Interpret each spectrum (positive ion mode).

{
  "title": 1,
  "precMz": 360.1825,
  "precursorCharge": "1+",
  "peaks": [[85.0286,100,"C4H5O2+"],[91.0391,7,"C3H7O3+"],[97.0285,29,"C5H5O2+"],[105.0336,47,"C7H5O+"],[127.0390,59,"C6H7O3+"],[145.0498,64,"C6H9O4+"],[149.0596,8,"C9H9O2+"],[163.0606,25,"C6H11O5+"],[163.0755,100,"C10H11O2+"],[203.0534,22]]
}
Tentative composition C20H26NO5+. A better scan would help confirm this. Retention time: 26 s.
Candidates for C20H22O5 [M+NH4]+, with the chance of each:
Di(propylene glycol) dibenzoate, CC(COCC(C)OC(=O)c1ccccc1)OC(=O)c1ccccc1 0.23
2-(2-benzoyloxypropoxy)propyl benzoate, CC(COC(=O)c1ccccc1)OCC(C)OC(=O)c1ccccc1 0.12
2-(1-benzoyloxypropan-2-yloxy)propyl benzoate, CC(COC(=O)c1ccccc1)OC(C)COC(=O)c1ccccc1 0.07
3-(3-benzoyloxypropoxy)propyl benzoate, O=C(OCCCOCCCOC(=O)c1ccccc1)c1ccccc1 0.04
other 0.54

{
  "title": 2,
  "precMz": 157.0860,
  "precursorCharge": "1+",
  "peaks": [[69.0702,20,"C5H9+ (loss of C3H4O3)"],[97.0077,14],[97.0649,100,"C6H9O+ (loss of C2H4O2)"],[106.9920,25],[111.0441,14,"C6H7O2+ (loss of C2H6O)"],[111.0805,52,"C7H11O+ (loss of CH2O2)"],[115.0754,22,"C6H11O2+ (loss of C2H2O)"],[125.0026,47],[139.0754,45,"C8H11O2+ (loss of H2O)"],[157.0851,12,"C8H13O3+ precursor"]]
}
Ion C8H13O3+, likely [M+H]+ of C8H12O3; structure open. Retention time: 32 s.
Candidates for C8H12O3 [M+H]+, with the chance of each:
6-(2-oxopropyl)oxan-2-one, CC(=O)CC1CCCC(=O)O1 0.14
5-butanoyloxolan-2-one, CCCC(=O)C1CCC(=O)O1 0.08
3-(3-oxobutyl)oxolan-2-one, CC(=O)CCC1CCOC1=O 0.04
other 0.74

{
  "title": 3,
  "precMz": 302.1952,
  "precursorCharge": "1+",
  "peaks": [[85.0649,8,"C5H9O+"],[102.0912,9,"C5H12NO+"],[123.0440,8,"C7H7O2+"],[145.0494,16,"C6H9O4+"],[151.0391,18,"C8H7O3+"],[162.0762,27,"C6H12NO4+"],[202.1072,74,"C9H16NO4+"],[203.1111,10],[284.1114,7],[302.1957,100,"C15H28NO5+ precursor"]]
}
Tentative composition C15H28NO5+. Retention time: 35 s.
Candidates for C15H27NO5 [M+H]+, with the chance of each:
CC1(C)CC(O)CC(C)(C)N1CCOC(=O)CCC(=O)O 0.22
CC1(C)CC(O)CC(C)(C)N1CCOC(=O)CCOC=O 0.08
other 0.70

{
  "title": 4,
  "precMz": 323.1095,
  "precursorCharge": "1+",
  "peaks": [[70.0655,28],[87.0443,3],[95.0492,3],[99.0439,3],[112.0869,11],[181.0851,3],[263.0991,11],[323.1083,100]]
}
Fragments with one fitting formula: 87.0443 C4H7O2+, 70.0655 C4H8N+. Commonly read as 70.0655 (proline immonium), though other structures fit. No formula scored well. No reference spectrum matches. Retention time: 39 s.

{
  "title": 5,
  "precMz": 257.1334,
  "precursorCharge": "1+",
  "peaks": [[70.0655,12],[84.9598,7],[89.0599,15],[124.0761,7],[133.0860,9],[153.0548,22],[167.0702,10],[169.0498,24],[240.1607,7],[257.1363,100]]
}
Fragments with one fitting formula: 124.0761 C7H10NO+, 89.0599 C4H9O2+, 70.0655 C4H8N+. Commonly read as 89.0599 (polyethylene glycol unit), 70.0655 (proline immonium), though other structures fit. No formula scored well. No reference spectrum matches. Retention time: 32 s.

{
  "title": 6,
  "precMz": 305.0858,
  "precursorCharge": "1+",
  "peaks": [[159.0280,25,"C5H4N4NaO+"],[165.0913,4],[173.0435,100,"C6H6N4NaO+"],[174.0487,6],[305.0853,14,"C11H14N4NaO5+ precursor"]]
}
Ion C11H14N4NaO5+, likely [M+Na]+ of C11H14N4O5; structure open. Retention time: 30 s.
Candidates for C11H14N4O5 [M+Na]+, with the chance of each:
1-Methylinosine, Cn1cnc2c(ncn2C2OC(CO)C(O)C2O)c1=O 0.08
6-O-methylinosine, COc1ncnc2c1ncn2C1OC(CO)C(O)C1O 0.03
other 0.89

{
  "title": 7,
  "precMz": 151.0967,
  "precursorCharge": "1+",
  "peaks": [[89.0599,100,"C4H9O2+ (loss of C2H6O2)"],[90.0631,5],[128.0193,7],[151.0967,4,"C6H15O4+ precursor"]]
}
Ion C6H15O4+, likely [M+H]+ of C6H14O4; structure open. A better scan would help confirm this. Retention time: 26 s.
Candidates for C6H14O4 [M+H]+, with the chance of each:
Triethylene glycol, OCCOCCOCCO 0.29
1,2-bis(methoxymethoxy)ethane, COCOCCOCOC 0.03
other 0.68

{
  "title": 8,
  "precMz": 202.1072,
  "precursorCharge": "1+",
  "peaks": [[61.0401,45],[86.0602,62,"C4H8NO+"],[86.0966,35,"C5H12N+"],[99.0441,100,"C5H7O2+"],[125.0597,49,"C7H9O2+ (loss of C2H7NO2)"],[132.1020,39,"C6H14NO2+ (loss of C3H2O2)"],[137.0598,58,"C8H9O2+ (loss of CH7NO2)"],[143.0702,42,"C7H11O3+ (loss of C2H5NO)"],[155.0704,78,"C8H11O3+ (loss of CH5NO)"],[156.1385,85]]
}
[M+H]+ of C9H15NO4; best candidate, uncertain: 4-(4-oxopentanoylamino)butanoic acid, CC(=O)CCC(=O)NCCCC(=O)O. Retention time: 37 s.
Candidates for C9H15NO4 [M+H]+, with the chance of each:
4-(4-oxopentanoylamino)butanoic acid, CC(=O)CCC(=O)NCCCC(=O)O 0.70
other 0.30

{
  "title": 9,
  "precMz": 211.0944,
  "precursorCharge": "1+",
  "peaks": [[87.0443,10,"C4H7O2+"],[89.0598,89,"C4H9O2+"],[105.0336,51,"C7H5O+"],[107.0704,10,"C4H11O3+"],[133.0860,40,"C6H13O3+ (loss of C3H3NaO)"],[149.0599,100],[150.0633,10],[177.1123,8],[195.1228,69],[211.0921,23,"C9H16NaO4+ precursor"]]
}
Ion C9H16NaO4+, likely [M+Na]+ of C9H16O4; structure open. Another ion of the same compound would help confirm this. Retention time: 39 s.

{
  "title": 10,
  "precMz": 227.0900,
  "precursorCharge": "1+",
  "peaks": [[85.0650,25,"C5H9O+"],[97.0649,29,"C6H9O+"],[113.9637,12],[114.0663,32],[121.0649,11,"C8H9O+"],[149.0598,22,"C9H9O2+ (loss of C2H6O3)"],[167.0701,100,"C9H11O3+ (loss of C2H4O2)"],[168.1383,33],[177.0548,38,"C10H9O3+ (loss of CH6O2)"],[209.0799,12,"C11H13O4+ (loss of H2O)"]]
}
Tentative composition C11H15O5+. A better scan would help confirm this. Retention time: 29 s.

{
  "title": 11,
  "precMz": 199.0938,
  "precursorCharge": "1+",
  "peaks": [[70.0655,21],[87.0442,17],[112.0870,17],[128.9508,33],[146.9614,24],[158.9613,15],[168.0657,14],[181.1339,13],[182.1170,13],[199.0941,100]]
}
Fragments with one fitting formula: 87.0442 C4H7O2+, 70.0655 C4H8N+. Commonly read as 70.0655 (proline immonium), though other structures fit. No formula scored well. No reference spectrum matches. Retention time: 28 s.

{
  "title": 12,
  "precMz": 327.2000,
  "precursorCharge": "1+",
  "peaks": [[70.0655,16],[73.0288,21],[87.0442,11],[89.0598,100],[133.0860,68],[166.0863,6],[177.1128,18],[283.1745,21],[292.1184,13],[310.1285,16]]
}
Fragments with one fitting formula: 89.0598 C4H9O2+, 87.0442 C4H7O2+, 73.0288 C3H5O2+, 70.0655 C4H8N+. Commonly read as 89.0598 (polyethylene glycol unit), 70.0655 (proline immonium), though other structures fit. No formula scored well. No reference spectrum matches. Retention time: 36 s.

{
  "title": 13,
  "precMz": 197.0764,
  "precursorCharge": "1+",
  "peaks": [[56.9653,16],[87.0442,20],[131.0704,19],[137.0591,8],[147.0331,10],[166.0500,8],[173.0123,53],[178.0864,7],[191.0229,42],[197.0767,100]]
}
No formula scored well. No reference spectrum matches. Retention time: 29 s.

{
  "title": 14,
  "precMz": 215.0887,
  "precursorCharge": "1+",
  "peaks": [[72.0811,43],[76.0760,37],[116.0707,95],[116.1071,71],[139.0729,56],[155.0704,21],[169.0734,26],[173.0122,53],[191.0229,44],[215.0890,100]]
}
Fragments with one fitting formula: 76.0760 C3H10NO+, 72.0811 C4H10N+. No formula scored well. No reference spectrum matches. Retention time: 32 s.

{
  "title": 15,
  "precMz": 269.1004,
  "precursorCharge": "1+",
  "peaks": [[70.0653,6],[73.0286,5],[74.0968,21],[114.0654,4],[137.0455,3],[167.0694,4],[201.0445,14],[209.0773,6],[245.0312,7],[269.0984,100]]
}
Fragments with one fitting formula: 114.0654 C4H8N3O+, 74.0968 C4H12N+, 73.0286 C3H5O2+, 70.0653 C4H8N+. Commonly read as 70.0653 (proline immonium), though other structures fit. No formula scored well. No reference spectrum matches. Retention time: 37 s.

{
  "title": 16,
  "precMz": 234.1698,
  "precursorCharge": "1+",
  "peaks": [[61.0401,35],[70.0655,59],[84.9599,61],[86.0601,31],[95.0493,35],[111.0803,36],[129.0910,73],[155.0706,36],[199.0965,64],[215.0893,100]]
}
Tentative composition C11H24NO4+. Retention time: 35 s.

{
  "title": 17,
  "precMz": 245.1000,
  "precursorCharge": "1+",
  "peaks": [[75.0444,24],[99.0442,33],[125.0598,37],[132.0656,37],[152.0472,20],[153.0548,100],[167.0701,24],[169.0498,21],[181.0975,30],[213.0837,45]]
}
Fragments with one fitting formula: 75.0444 C3H7O2+. No formula scored well. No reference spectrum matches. Retention time: 28 s.

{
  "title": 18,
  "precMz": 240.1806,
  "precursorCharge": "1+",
  "peaks": [[83.0217,8],[89.0598,57,"C4H9O2+"],[107.0703,6,"C4H11O3+"],[133.0860,32],[151.0966,5,"C6H15O4+ (loss of C4H11NO)"],[177.1123,6,"C8H17O4+ (loss of C2H9NO)"],[179.0677,6],[195.1228,100,"C8H19O5+ (loss of C2H7N)"],[196.1261,10]]
}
[M+NH4]+ of C10H22O5, probably 3,6,9,12-Tetraoxatetradecan-1-ol, CCOCCOCCOCCOCCO. Retention time: 35 s.
Candidates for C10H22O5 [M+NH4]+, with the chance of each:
3,6,9,12-Tetraoxatetradecan-1-ol, CCOCCOCCOCCOCCO 0.73
other 0.27

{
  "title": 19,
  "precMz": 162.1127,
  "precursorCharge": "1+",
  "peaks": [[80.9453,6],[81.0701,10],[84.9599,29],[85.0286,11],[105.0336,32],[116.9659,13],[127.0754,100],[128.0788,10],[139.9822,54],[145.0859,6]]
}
Ion C7H16NO3+, likely [M+NH4]+ of C7H12O3; structure open. Some main peaks are unassigned, so the spectrum may be mixed. Retention time: 38 s.

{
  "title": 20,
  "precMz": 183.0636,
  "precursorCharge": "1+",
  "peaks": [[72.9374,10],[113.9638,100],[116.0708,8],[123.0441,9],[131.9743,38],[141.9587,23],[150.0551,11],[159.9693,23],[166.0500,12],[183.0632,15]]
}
Tentative composition C7H12NaO4+. Another ion of the same compound would help confirm this. Some main peaks are unassigned, so the spectrum may be mixed. Retention time: 27 s.

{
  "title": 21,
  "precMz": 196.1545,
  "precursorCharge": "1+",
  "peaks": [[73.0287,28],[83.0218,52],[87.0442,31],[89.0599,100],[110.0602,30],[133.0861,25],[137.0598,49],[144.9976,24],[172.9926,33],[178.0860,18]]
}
Tentative composition C8H22NO4+. Retention time: 26 s.

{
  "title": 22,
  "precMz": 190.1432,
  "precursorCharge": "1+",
  "peaks": [[61.0401,48],[81.0702,45,"C6H9+"],[85.0649,75,"C5H9O+"],[86.0965,91,"C5H12N+"],[111.0805,49,"C7H11O+ (loss of C2H9NO2)"],[125.0597,52],[132.1019,53,"C6H14NO2+ (loss of C3H6O)"],[139.9823,45],[143.1181,41],[167.9772,100]]
}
Tentative composition C9H20NO3+. Retention time: 37 s.

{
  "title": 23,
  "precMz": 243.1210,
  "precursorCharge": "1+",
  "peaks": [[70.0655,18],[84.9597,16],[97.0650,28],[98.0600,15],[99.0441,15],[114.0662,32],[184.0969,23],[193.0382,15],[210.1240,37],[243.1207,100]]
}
Fragments with one fitting formula: 70.0655 C4H8N+. Commonly read as 70.0655 (proline immonium), though other structures fit. No formula scored well. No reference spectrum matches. Retention time: 38 s.

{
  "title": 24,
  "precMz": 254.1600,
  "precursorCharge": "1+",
  "peaks": [[59.0497,17,"C3H7O+"],[70.0655,34],[87.0443,100,"C4H7O2+"],[114.0661,24],[163.0965,19,"C7H15O4+ (loss of C3H9NO2)"],[193.0959,65],[195.0413,27],[209.1019,42,"C8H17O6+ (loss of C2H7N)"],[213.0054,17],[213.9232,33]]
}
Tentative composition C10H24NO6+. A better scan would help confirm this. Retention time: 38 s.

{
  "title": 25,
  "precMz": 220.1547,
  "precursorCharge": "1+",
  "peaks": [[56.0500,9,"C3H6N+"],[74.0604,100,"C3H8NO+"],[80.0264,11,"C5H4O+•"],[90.9768,9],[120.0576,34,"C8H8O+•"],[141.0548,15],[167.0704,12],[173.0124,13],[185.0809,15],[191.0226,10]]
}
Tentative composition C10H22NO4+. Retention time: 31 s.

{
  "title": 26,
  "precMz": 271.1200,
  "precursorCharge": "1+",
  "peaks": [[56.9654,10],[70.0655,17,"C4H8N+"],[84.9598,7],[114.0663,13],[126.0551,22,"C6H8NO2+"],[142.0479,17],[155.0013,9,"C6H4ClN2O+"],[173.0122,66,"C6H6ClN2O2+ (loss of C7H14)"],[191.0230,45],[271.1200,100,"C13H20ClN2O2+ precursor"]]
}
Tentative composition C13H20ClN2O2+. Retention time: 31 s.

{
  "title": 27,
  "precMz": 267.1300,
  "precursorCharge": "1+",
  "peaks": [[73.0287,5,"C3H5O2+"],[89.0598,3,"C4H9O2+"],[133.0867,2,"C6H13O3+"],[136.0619,5],[177.0548,4],[207.0747,25,"C8H12N2NaO3+ (loss of C3H8O)"],[207.0980,2,"C10H16NaO3+ (loss of CH4N2O)"],[208.0766,2],[224.1245,2,"C10H19NNaO3+ (loss of HNCO)"],[267.1312,100,"C11H20N2NaO4+ precursor"]]
}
Tentative composition C11H20N2NaO4+. Another ion of the same compound would help confirm this. Retention time: 29 s.

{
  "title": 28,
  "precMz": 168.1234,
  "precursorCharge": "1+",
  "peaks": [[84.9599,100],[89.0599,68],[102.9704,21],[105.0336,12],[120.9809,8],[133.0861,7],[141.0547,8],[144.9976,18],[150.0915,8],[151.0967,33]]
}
Composition C6H18NO4+; not identified further. Some main peaks are unassigned, so the spectrum may be mixed. Retention time: 26 s.

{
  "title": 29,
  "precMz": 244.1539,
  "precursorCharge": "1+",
  "peaks": [[61.0402,29],[70.0655,37,"C4H8N+"],[95.0494,26,"C6H7O+"],[124.0761,27,"C7H10NO+"],[139.0755,33,"C8H11O2+"],[144.1023,27,"C7H14NO2+"],[181.0975,100],[185.0805,29,"C9H13O4+ (loss of C3H9N)"],[226.1438,58,"C12H20NO3+ (loss of H2O)"],[244.1531,37,"C12H22NO4+ precursor"]]
}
Tentative composition C12H22NO4+. Retention time: 34 s.

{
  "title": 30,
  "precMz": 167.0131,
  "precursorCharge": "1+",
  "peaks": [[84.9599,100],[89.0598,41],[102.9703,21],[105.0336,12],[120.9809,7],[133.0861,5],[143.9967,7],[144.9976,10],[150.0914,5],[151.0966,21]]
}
Reads as inorganic or metal-containing ion. A better scan would help confirm this. Retention time: 27 s.

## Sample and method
Organism or sample type: Homo sapiens
MS platform: Q Exactive
Sample metadata: extract: ethanol-water (9:1); material: oral cavity swab; time: day 8; method: C18 reverse phase, positive ESI, Q Exactive
MassIVE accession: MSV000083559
